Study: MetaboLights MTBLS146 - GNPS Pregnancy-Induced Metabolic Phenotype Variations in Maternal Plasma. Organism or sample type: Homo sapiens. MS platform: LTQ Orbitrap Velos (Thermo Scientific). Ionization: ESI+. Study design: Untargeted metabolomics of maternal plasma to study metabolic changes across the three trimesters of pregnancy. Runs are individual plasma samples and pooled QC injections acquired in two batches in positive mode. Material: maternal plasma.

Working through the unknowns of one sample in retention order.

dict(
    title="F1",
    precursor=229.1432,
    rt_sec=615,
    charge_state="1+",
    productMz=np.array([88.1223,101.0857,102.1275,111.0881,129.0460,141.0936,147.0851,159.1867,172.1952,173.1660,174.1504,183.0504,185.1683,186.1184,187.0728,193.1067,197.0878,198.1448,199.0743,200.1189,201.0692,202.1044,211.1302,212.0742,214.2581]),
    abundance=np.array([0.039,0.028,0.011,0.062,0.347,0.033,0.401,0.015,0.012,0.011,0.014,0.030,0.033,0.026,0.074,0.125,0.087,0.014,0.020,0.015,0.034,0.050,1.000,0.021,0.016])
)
Ion formula probably C12H21O4+. A better scan would help confirm this.

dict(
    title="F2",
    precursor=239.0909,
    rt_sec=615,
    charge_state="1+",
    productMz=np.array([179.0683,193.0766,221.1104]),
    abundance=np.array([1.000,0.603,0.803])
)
Ion formula probably C12H15O5+. A better scan would help confirm this. Some main peaks are unassigned, so the spectrum may be mixed.

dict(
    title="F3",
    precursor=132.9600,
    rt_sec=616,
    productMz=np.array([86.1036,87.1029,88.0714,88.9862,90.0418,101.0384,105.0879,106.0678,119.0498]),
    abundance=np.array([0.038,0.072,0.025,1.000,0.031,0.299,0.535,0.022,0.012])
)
Likely inorganic or metal-containing ion. A better scan would help confirm this. (p = 0.78)

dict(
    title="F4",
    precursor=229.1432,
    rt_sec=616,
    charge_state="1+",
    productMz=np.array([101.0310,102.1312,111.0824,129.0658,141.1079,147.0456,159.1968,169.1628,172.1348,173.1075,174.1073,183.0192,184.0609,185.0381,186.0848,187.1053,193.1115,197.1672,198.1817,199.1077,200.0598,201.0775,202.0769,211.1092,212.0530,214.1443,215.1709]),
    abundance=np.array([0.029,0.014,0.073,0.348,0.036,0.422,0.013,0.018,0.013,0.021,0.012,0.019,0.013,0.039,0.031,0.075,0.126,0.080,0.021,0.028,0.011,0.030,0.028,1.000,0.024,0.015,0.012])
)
Ion formula probably C12H21O4+. A better scan would help confirm this. Some main peaks are unassigned, so the spectrum may be mixed.

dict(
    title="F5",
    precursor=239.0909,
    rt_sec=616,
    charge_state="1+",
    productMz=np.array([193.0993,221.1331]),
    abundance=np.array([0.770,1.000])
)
Ion formula probably C12H15O5+. A better scan would help confirm this. Some main peaks are unassigned, so the spectrum may be mixed.

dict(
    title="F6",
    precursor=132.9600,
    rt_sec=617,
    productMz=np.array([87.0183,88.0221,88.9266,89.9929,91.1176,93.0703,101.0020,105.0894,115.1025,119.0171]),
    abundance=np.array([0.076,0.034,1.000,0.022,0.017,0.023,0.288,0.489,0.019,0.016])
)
Likely inorganic or metal-containing ion. A better scan would help confirm this. (p = 0.78)

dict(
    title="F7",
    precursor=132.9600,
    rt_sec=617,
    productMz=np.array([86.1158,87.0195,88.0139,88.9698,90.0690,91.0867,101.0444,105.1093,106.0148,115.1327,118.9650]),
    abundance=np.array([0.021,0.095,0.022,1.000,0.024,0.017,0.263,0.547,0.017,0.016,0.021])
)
Likely inorganic or metal-containing ion. A better scan would help confirm this. (p = 0.78)

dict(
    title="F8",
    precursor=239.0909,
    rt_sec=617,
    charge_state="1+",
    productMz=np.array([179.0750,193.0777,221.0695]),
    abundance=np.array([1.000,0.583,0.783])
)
Ion formula probably C12H15O5+. A better scan would help confirm this. Some main peaks are unassigned, so the spectrum may be mixed.

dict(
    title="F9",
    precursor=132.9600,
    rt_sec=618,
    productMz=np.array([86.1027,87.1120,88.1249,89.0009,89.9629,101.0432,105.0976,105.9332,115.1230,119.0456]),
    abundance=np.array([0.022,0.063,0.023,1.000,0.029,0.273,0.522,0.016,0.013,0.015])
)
Likely inorganic or metal-containing ion. A better scan would help confirm this. (p = 0.78)

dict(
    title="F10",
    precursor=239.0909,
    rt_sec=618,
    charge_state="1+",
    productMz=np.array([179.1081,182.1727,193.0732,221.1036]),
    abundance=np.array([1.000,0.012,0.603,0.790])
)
Ion formula probably C12H15O5+. A better scan would help confirm this. Some main peaks are unassigned, so the spectrum may be mixed.

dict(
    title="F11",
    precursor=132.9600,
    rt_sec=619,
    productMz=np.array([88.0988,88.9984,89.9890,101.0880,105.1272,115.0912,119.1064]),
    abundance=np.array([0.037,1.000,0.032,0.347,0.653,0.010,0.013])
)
Likely inorganic or metal-containing ion. A better scan would help confirm this. (p = 0.78)

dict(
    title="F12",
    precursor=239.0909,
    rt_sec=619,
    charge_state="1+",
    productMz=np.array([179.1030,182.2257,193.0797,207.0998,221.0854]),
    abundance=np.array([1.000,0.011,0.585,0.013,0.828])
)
Ion formula probably C12H15O5+. A better scan would help confirm this. Some main peaks are unassigned, so the spectrum may be mixed.

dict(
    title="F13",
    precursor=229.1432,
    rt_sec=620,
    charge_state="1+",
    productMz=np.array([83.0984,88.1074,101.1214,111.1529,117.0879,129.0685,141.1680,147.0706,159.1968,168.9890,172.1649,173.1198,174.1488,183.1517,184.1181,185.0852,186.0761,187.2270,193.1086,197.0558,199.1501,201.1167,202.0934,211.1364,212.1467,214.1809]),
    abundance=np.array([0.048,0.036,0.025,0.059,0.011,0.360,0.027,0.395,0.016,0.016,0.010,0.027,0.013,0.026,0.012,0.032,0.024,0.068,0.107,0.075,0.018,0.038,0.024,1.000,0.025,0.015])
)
Likely formula C12H20O4 ([M+H]+, ion C12H21O4+).

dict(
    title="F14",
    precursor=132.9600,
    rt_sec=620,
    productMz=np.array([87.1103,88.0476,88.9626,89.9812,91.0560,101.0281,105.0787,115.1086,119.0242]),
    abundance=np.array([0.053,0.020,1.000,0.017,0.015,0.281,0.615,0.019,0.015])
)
Likely inorganic or metal-containing ion. A better scan would help confirm this. (p = 0.78)

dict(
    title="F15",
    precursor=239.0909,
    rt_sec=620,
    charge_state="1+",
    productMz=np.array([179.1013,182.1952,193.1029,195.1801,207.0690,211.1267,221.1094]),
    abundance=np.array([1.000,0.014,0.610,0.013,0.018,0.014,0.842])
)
Ion formula probably C12H15O5+. A better scan would help confirm this. Some main peaks are unassigned, so the spectrum may be mixed.

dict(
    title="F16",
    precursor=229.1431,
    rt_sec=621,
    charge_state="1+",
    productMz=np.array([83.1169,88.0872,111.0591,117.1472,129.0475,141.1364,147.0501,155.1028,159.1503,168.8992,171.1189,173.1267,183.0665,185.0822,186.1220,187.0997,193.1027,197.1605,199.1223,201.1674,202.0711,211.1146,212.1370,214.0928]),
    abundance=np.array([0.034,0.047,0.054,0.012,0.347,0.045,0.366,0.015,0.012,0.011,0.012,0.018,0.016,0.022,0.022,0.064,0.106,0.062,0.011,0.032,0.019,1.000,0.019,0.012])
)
Ion formula probably C12H21O4+. A better scan would help confirm this. Some main peaks are unassigned, so the spectrum may be mixed.

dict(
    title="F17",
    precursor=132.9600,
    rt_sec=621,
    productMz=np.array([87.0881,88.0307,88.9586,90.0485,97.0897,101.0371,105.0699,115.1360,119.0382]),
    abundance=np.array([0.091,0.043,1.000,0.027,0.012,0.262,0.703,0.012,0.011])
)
Likely inorganic or metal-containing ion. A better scan would help confirm this. (p = 0.78)

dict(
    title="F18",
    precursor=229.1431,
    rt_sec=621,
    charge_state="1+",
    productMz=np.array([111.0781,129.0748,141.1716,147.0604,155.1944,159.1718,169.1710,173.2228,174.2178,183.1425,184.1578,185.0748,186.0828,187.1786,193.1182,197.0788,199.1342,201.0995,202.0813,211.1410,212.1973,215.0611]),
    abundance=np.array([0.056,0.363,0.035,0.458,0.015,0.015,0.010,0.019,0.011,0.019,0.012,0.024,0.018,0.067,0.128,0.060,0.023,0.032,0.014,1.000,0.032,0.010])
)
Ion formula probably C12H21O4+. A better scan would help confirm this. Some main peaks are unassigned, so the spectrum may be mixed.

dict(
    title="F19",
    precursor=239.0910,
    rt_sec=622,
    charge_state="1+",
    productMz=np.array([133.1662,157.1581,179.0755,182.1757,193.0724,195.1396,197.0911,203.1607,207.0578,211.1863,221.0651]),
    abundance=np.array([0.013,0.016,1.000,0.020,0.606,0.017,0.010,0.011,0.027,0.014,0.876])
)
Ion formula probably C12H15O5+. A better scan would help confirm this. Some main peaks are unassigned, so the spectrum may be mixed.
